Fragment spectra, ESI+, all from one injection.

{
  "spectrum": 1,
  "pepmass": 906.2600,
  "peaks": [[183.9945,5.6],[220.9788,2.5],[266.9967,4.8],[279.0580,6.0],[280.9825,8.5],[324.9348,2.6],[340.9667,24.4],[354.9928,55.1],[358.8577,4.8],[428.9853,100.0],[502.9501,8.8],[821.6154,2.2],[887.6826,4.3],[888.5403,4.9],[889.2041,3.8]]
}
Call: Likely siloxane background ion. A better scan would help confirm this. RT = 24.1 min

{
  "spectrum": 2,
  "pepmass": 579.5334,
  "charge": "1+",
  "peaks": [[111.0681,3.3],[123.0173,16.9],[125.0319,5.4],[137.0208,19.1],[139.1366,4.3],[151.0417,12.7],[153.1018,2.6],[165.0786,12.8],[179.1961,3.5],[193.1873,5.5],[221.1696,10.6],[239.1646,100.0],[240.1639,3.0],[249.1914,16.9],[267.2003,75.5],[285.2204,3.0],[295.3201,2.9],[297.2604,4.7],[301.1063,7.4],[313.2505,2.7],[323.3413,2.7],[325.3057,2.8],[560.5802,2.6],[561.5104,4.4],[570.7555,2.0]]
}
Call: Ion formula C37H71O4+; adduct and structure open. A better scan would help confirm this. RT = 24.1 min

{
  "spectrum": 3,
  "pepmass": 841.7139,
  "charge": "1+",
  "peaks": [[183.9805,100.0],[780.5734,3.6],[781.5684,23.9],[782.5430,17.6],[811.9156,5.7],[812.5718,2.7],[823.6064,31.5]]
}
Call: Tentative composition C49H98N2O6P+. A better scan would help confirm this. RT = 24.2 min

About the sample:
MS platform: LTQ Velos ETD
Sample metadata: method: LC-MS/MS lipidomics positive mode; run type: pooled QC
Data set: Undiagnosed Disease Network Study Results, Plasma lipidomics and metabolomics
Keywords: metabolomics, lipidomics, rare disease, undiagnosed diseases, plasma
